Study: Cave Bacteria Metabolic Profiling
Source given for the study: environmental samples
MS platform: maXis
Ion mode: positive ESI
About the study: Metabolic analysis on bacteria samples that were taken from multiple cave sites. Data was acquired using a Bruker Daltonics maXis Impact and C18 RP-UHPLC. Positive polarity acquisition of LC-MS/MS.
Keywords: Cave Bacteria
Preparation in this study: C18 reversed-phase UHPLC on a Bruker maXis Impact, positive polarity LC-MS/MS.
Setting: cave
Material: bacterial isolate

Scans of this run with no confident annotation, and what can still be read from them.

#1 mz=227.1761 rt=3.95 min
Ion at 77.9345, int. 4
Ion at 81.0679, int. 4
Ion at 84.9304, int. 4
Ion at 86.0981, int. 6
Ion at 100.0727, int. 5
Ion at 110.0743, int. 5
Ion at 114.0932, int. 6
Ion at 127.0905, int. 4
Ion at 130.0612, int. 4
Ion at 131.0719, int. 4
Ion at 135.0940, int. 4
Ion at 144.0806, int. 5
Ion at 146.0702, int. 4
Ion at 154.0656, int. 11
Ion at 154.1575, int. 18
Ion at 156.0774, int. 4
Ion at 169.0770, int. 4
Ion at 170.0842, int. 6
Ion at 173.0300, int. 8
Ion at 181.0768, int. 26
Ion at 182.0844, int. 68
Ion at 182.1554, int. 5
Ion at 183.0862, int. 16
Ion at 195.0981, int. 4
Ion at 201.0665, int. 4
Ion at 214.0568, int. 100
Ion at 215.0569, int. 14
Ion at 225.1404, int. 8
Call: Ion formula probably C12H23N2O2+. Much of the strong signal is not assigned to this ion.

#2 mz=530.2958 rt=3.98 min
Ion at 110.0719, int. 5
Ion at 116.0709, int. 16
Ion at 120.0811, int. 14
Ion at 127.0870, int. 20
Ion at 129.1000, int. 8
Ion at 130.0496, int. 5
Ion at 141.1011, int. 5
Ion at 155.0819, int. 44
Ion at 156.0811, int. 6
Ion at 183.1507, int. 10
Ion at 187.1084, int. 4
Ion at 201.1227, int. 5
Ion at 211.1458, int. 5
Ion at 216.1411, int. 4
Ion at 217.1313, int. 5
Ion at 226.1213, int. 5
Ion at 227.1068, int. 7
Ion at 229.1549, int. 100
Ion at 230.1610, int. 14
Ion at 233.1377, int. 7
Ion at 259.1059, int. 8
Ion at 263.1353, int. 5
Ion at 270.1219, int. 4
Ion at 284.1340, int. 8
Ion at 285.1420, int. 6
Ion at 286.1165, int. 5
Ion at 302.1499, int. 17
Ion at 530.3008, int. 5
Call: Ion C27H40N5O6+, likely [M+H]+ of C27H39N5O6; structure open. This scan alone may not settle the call.
Peak assignments: 530.3008 = C27H40N5O6+ precursor | 302.1499 = C16H20N3O3+ | 284.1340 = C11H18N5O4+ | 263.1353 = C9H19N4O5+ | 229.1549 = C11H21N2O3+ | 227.1068 = C15H15O2+ | 201.1227 = C9H17N2O3+ | 187.1084 = C8H15N2O3+ | 183.1507 = C10H19N2O+ | 156.0811 = C11H10N+ | 155.0819 = C7H11N2O2+ | 130.0496 = C5H8NO3+ | 127.0870 = C6H11N2O+ | 120.0811 = C8H10N+ | 116.0709 = C5H10NO2+ | 110.0719 = C5H8N3+
Structure candidates for C27H39N5O6 [M+H]+, most likely first: CCC(C)C(NC(=O)C1CCCN1C(=O)C(Cc1ccccc1)NC(=O)C1CCCN1C(=O)CN)C(=O)O: 0.21 | CC(C)CC(NC(=O)C1CCCN1C(=O)C(Cc1ccccc1)NC(=O)C1CCCN1C(=O)CN)C(=O)O: 0.12 | not listed: 0.67

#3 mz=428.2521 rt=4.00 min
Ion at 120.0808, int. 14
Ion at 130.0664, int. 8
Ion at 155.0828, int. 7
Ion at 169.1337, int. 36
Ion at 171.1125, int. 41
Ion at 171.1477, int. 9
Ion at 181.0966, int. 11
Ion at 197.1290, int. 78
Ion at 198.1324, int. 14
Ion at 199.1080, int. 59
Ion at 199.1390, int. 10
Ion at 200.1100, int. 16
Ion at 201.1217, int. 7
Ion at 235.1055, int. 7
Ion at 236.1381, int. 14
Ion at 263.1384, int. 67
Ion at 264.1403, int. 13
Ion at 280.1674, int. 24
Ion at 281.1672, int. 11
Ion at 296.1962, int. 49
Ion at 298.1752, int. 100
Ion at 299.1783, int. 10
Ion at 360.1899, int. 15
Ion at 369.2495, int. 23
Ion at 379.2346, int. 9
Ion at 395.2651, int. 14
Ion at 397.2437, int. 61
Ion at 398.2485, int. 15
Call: Precursor loses C5H8 to 360.1899.

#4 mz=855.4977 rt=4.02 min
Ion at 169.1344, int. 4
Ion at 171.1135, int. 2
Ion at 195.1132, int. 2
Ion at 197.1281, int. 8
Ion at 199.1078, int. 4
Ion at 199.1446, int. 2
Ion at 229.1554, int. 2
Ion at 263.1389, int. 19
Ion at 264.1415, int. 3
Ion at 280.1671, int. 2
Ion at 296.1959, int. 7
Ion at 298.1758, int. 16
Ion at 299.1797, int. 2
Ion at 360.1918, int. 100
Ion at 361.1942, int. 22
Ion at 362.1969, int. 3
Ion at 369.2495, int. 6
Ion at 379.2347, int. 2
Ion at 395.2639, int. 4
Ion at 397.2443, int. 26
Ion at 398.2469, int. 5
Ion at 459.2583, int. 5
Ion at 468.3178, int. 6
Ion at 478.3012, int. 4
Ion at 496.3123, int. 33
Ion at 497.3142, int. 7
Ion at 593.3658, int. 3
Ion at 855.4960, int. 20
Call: [M+H]+ of C43H66N8O10; a weak lead is CC(C)C(NC(=O)C(NC(=O)C1CCCN1C(=O)C(N)C(C)O)C(C)C)C(=O)NC(C(=O)N1CCCC1C(=O)N1CCCC1C(=O)NC(Cc1ccccc1)C(=O)O)C(C)C or something close to it. Class: Polypeptides.
Peak assignments: 855.4960 = C43H67N8O10+ precursor | 199.1078 = C9H15N2O3+
Structure candidates for C43H66N8O10 [M+H]+, most likely first: CC(C)C(NC(=O)C(NC(=O)C1CCCN1C(=O)C(N)C(C)O)C(C)C)C(=O)NC(C(=O)N1CCCC1C(=O)N1CCCC1C(=O)NC(Cc1ccccc1)C(=O)O)C(C)C: 0.61 | not listed: 0.39

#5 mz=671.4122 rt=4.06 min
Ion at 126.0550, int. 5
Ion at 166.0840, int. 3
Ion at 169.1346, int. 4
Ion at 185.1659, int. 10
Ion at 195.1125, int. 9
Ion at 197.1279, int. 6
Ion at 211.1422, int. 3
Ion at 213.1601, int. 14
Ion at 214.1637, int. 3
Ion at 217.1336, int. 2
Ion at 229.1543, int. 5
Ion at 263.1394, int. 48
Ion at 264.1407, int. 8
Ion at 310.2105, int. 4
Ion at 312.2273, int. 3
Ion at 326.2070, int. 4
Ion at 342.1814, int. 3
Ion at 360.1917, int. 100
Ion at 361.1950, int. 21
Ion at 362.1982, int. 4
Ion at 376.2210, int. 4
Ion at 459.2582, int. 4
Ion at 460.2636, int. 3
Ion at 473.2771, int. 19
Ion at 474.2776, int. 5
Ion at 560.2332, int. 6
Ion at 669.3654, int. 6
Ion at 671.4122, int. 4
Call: Ion C35H55N6O7+, likely [M+H]+ of C35H54N6O7; structure open. Class: Polypeptides.
Peak assignments: 671.4122 = C35H55N6O7+ precursor | 263.1394 = C14H19N2O3+ | 229.1543 = C11H21N2O3+ | 213.1601 = C11H21N2O2+ | 197.1279 = C10H17N2O2+ | 195.1125 = C10H15N2O2+ | 185.1659 = C10H21N2O+ | 169.1346 = C9H17N2O+ | 126.0550 = C6H8NO2+

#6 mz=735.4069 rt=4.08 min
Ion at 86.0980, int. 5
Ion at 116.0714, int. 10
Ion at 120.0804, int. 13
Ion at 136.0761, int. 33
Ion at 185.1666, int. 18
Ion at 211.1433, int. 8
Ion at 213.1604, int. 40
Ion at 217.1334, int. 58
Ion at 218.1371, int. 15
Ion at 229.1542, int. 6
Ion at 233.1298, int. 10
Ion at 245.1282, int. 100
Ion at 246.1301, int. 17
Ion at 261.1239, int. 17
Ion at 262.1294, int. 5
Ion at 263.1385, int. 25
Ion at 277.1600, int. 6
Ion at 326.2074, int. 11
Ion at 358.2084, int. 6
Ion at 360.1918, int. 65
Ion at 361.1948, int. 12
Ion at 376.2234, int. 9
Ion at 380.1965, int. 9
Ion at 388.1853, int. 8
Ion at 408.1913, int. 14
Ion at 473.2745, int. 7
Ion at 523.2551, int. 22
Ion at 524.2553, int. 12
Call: [M+H]+ of C39H54N6O8; a weak lead is CC(C)CC(N)C(=O)NC(C(=O)NC(Cc1ccc(O)cc1)C(=O)N1CCCC1C(=O)NC(Cc1ccccc1)C(=O)N1CCCC1C(=O)O)C(C)C or something close to it. Class: Polypeptides.
Peak assignments: 358.2084 = C15H28N5O5+ | 263.1385 = C14H19N2O3+ | 261.1239 = C14H17N2O3+ | 245.1282 = C14H17N2O2+ | 233.1298 = C13H17N2O2+ | 229.1542 = C11H21N2O3+ | 217.1334 = C13H17N2O+ | 213.1604 = C11H21N2O2+ | 211.1433 = C11H19N2O2+ | 185.1666 = C10H21N2O+ | 136.0761 = C8H10NO+ | 120.0804 = C8H10N+ | 116.0714 = C5H10NO2+ | 86.0980 = C5H12N+
Structure candidates for C39H54N6O8 [M+H]+, most likely first: CC(C)CC(N)C(=O)NC(C(=O)NC(Cc1ccc(O)cc1)C(=O)N1CCCC1C(=O)NC(Cc1ccccc1)C(=O)N1CCCC1C(=O)O)C(C)C: 0.38 | CCC(C)C(NC(=O)C(N)C(C)C)C(=O)NC(Cc1ccc(O)cc1)C(=O)N1CCCC1C(=O)NC(Cc1ccccc1)C(=O)N1CCCC1C(=O)O (in silico): 0.03 | not listed: 0.59

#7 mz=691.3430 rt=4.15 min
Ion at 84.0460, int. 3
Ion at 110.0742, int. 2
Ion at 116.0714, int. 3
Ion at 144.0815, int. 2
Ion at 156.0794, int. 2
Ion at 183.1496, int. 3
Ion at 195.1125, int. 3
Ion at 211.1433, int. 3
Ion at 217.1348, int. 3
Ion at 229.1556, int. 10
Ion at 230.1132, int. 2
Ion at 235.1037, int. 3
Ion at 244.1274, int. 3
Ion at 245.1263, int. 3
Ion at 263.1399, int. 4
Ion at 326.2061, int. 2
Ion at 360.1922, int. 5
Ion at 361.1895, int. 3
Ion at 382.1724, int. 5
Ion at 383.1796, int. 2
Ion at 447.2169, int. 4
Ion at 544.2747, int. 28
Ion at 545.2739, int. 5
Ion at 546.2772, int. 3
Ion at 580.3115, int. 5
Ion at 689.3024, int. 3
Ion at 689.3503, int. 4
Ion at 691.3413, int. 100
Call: Fragments with one fitting formula: 116.0714 C5H10NO2+, 84.0460 C4H6NO+.

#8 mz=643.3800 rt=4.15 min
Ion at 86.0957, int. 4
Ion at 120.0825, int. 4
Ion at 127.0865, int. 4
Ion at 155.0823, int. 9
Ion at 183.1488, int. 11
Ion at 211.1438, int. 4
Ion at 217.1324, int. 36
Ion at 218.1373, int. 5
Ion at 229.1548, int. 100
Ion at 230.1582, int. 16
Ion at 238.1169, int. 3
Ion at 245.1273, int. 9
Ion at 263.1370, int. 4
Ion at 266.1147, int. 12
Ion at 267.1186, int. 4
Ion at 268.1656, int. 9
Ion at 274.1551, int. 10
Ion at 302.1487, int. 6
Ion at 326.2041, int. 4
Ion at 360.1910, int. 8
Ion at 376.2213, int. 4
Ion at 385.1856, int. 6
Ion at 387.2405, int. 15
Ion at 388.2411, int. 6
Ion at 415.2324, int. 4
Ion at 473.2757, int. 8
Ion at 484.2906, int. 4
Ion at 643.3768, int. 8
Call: [M+H]+ of C33H50N6O7; a weak lead is CCC(C)C(NC(=O)C1CCCN1C(=O)C(Cc1ccccc1)NC(=O)C1CCCN1C(=O)CN)C(=O)NC(CC(C)C)C(=O)O or something close to it. Class: Polypeptides.
Peak assignments: 643.3768 = C33H51N6O7+ precursor | 274.1551 = C15H20N3O2+ | 268.1656 = C13H22N3O3+ | 229.1548 = C11H21N2O3+ | 217.1324 = C13H17N2O+ | 183.1488 = C10H19N2O+ | 155.0823 = C7H11N2O2+ | 127.0865 = C6H11N2O+ | 86.0957 = C5H12N+
